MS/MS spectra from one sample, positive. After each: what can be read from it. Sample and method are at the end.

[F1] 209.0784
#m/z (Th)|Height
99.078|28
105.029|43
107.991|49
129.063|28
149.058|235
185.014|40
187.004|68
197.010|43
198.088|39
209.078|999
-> Tentative composition C9H14NaO4+. It comes off at 71 s.

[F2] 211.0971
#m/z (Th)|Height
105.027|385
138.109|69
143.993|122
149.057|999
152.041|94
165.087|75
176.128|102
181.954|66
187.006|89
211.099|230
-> The ion is C11H15O4+. A better scan would help confirm this. Some main peaks are unassigned, so the spectrum may be mixed. It comes off at 48 s.

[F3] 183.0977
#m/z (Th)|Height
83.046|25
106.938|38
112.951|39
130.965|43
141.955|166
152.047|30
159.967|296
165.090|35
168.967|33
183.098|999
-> Likely inorganic or metal-containing ion. A better scan would help confirm this. It comes off at 86 s.

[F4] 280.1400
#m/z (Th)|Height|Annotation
130.081|101|
152.032|72|C7H6NO3+ (C4H16O4 lost)
163.027|70|
206.996|153|
216.122|385|C10H18NO4+ (CH2O2 + H2O lost)
244.121|371|
245.116|150|
262.128|999|C11H20NO6+ (H2O lost)
263.129|172|
280.140|153|precursor
-> Ion C11H22NO7+, likely [M+H]+ of C11H21NO7; structure open. Likely class: Carboxylic acids and derivatives. A better scan would help confirm this. It comes off at 18 s.
Ranked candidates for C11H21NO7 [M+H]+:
  CC(C)C(NCC(=O)C(O)C(O)C(O)CO)C(=O)O, p=0.08
  N-(1-Deoxy-1-fructosyl)valine, CC(C)C(NCC1(O)OC(CO)C(O)C1O)C(=O)O, p=0.06
  N-(1-deoxy-fructopyranos-1-yl)-valine betaine, CC(C)C(NCC1(O)OCC(O)C(O)C1O)C(=O)O, p=0.06
  other, p=0.80

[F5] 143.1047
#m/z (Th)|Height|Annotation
81.068|46|
83.043|12|
83.082|29|
85.061|200|
97.097|99|
107.082|175|
108.084|19|
125.093|587|C6H14NaO+ (H2O lost)
143.104|999|precursor
-> Tentative composition C6H16NaO2+. This ion alone may not settle the call. It comes off at 89 s.

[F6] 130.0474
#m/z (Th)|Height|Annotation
84.040|495|C2H7NNaO+ (CH2O2 lost)
85.024|10|
85.046|15|
112.084|11|
128.021|11|
130.047|999|precursor
-> The ion is C3H9NNaO3+. A better scan would help confirm this. It comes off at 19 s.

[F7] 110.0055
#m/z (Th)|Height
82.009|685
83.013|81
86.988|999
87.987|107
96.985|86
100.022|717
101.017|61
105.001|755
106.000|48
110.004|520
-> The ion is C5H4NS+. This ion alone may not settle the call. Some main peaks are unassigned, so the spectrum may be mixed. It comes off at 11 s.

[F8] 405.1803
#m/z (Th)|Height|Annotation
181.053|166|
199.062|172|
217.073|394|C15H9N2+ (C9H16O4 lost)
227.060|165|
245.070|999|C16H9N2O+ (C8H16O3 lost)
246.070|161|
263.040|81|
263.079|977|C16H11N2O2+ (C8H14O2 lost)
341.159|95|
359.167|414|
-> Tentative composition C24H25N2O4+. A better scan would help confirm this. It comes off at 90 s.

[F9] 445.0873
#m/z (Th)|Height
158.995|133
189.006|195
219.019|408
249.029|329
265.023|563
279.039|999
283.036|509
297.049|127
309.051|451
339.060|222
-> Likely metal adduct ion. It comes off at 13 s.

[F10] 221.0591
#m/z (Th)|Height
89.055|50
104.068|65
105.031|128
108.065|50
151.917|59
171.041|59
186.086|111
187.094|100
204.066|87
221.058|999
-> The ion is C10H10ClN4+. A better scan would help confirm this. It comes off at 83 s.

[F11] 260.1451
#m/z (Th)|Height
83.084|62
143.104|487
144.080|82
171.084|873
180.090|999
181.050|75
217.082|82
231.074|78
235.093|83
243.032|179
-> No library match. Formula: undetermined. Fragments with one fitting formula: 83.084 C6H11+. It comes off at 91 s.

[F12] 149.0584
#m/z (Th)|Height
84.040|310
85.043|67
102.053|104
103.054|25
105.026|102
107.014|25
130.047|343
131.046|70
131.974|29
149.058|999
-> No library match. Formula: undetermined. It comes off at 16 s.

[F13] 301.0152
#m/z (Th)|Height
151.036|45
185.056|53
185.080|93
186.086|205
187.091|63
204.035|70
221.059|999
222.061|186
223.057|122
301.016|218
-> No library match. Formula candidates: C7H13N2O7S2+, score 0.17. Neutral losses: SO3 to 221.059. It comes off at 57 s.

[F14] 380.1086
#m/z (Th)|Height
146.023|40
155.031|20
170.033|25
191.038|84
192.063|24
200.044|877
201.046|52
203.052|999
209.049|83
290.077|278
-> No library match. Formula candidates: C16H18N3O8+, score 0.46. Neutral losses: C6H12O6 to 200.044. It comes off at 15 s.

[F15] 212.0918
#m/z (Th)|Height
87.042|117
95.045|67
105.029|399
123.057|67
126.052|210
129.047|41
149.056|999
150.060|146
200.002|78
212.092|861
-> Tentative composition C10H14NO4+. Some main peaks are unassigned, so the spectrum may be mixed. It comes off at 31 s.

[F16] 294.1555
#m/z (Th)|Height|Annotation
120.106|61|
134.037|102|
212.129|120|C11H18NO3+ (CH6O4 lost)
230.138|288|C11H20NO4+ (CH2O2 + H2O lost)
231.143|64|
248.150|131|C11H22NO5+ (CH2O2 lost)
258.136|260|
276.142|999|C12H22NO6+ (H2O lost)
277.142|128|
294.151|125|precursor
-> Tentative composition C12H24NO7+. It comes off at 24 s.

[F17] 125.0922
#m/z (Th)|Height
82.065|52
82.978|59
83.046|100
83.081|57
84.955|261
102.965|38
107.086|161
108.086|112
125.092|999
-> Tentative composition C6H14NaO+. A better scan would help confirm this. It comes off at 93 s.

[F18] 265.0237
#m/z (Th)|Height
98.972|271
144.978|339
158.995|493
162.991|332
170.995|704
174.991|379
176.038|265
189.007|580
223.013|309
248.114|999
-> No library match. Formula: undetermined. Neutral losses: C2H2O to 223.013. It comes off at 13 s.

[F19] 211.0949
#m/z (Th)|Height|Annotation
105.031|180|C7H5O+ benzoyl
125.967|94|
149.058|999|C9H9O2+ (C2H6O2 lost)
151.037|57|C8H7O3+ (C3H8O lost)
178.056|57|
181.949|77|
183.030|77|
193.050|80|
201.059|84|
211.095|314|precursor
-> Likely 2-(2-Hydroxyethoxy)ethyl benzoate, O=C(OCCOCCO)c1ccccc1 (C11H14O4, [M+H]+). Likely class: Benzene and substituted derivatives. A better scan would help confirm this. It comes off at 52 s.
Ranked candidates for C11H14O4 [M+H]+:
  2-(2-Hydroxyethoxy)ethyl benzoate, O=C(OCCOCCO)c1ccccc1, p=0.77
  other, p=0.23

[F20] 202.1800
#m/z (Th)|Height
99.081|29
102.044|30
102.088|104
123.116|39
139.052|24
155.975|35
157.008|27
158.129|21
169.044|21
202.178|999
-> Tentative composition C11H24NO2+. It comes off at 20 s.

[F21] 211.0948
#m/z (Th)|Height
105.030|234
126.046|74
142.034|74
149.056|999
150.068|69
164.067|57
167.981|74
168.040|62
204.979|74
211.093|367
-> The ion is C11H15O4+. A better scan would help confirm this. Some main peaks are unassigned, so the spectrum may be mixed. It comes off at 29 s.

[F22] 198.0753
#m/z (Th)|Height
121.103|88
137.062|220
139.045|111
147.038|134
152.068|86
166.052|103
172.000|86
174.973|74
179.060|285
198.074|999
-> The ion is C9H12NO4+. A better scan would help confirm this. It comes off at 27 s.

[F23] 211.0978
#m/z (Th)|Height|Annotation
105.030|246|
128.946|49|
149.058|999|C9H9O2+ (C2H6O2 lost)
150.061|179|
165.968|44|
168.954|42|
181.918|73|
186.970|47|
203.897|47|
203.940|42|
-> Likely 2-(2-Hydroxyethoxy)ethyl benzoate, O=C(OCCOCCO)c1ccccc1 (C11H14O4, [M+H]+). Likely class: Benzene and substituted derivatives. A better scan would help confirm this. It comes off at 10 s.
Ranked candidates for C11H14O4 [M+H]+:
  2-(2-Hydroxyethoxy)ethyl benzoate, O=C(OCCOCCO)c1ccccc1, p=0.76
  other, p=0.24

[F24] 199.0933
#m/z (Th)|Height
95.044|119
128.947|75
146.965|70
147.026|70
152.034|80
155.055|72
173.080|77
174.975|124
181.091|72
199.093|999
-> Tentative composition C8H16NaO4+. This ion alone may not settle the call. It comes off at 66 s.

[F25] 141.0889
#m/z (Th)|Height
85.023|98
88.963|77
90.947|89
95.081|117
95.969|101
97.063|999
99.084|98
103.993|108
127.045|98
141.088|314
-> Tentative composition C6H14NaO2+. A better scan would help confirm this. It comes off at 67 s.
Ranked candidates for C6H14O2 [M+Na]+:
  2-Butoxyethanol, CCCCOCCO, p=0.13
  other, p=0.87

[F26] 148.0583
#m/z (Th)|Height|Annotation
84.040|383|C2H7NNaO+ (CH2O2 + H2O lost)
85.031|32|
102.052|524|
103.031|37|
105.027|34|
126.037|53|
130.047|999|C3H9NNaO3+ (H2O lost)
131.032|45|C3H8NaO4+ (NH3 lost)
131.051|93|
148.058|876|precursor
-> Tentative composition C3H11NNaO4+. This ion alone may not settle the call. It comes off at 15 s.

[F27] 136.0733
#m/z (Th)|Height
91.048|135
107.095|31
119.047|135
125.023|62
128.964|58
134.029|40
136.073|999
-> Tentative composition C6H11NNaO+. It comes off at 21 s.

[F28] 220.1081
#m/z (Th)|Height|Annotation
82.059|26|
83.058|26|
94.060|34|
95.056|91|
176.118|999|C10H14N3+ (CO2 lost)
177.119|135|
179.006|21|
189.055|22|
196.052|26|
220.105|184|precursor
-> Tentative composition C11H14N3O2+. The call may need more than this one scan. It comes off at 42 s.

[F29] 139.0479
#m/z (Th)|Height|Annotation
84.074|24|
93.040|31|
101.038|39|
112.033|31|
119.013|33|
121.038|847|C4H6N2NaO+ (H2O lost)
128.023|31|
128.988|26|
135.010|29|
139.047|999|precursor
-> The ion is C4H8N2NaO2+. A better scan would help confirm this. It comes off at 15 s.

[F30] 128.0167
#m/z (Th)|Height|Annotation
82.008|44|
84.955|77|
86.958|44|
105.000|84|
106.001|31|
110.006|397|C5H4NS+ (H2O lost)
111.007|40|
117.038|32|
123.012|34|
128.016|999|precursor
-> [M+H]+ of C5H5NOS; best candidate, uncertain: Pyrithione, On1ccccc1=S. Likely class: Pyridines and derivatives. It comes off at 12 s.
Ranked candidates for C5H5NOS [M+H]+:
  Pyrithione, On1ccccc1=S, p=0.64
  other, p=0.36

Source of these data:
Organism or sample type: Homo sapiens
Instrument: maXis
Sample: clinical group: healthy; material: skin
Title: DrugMetabolism
Repository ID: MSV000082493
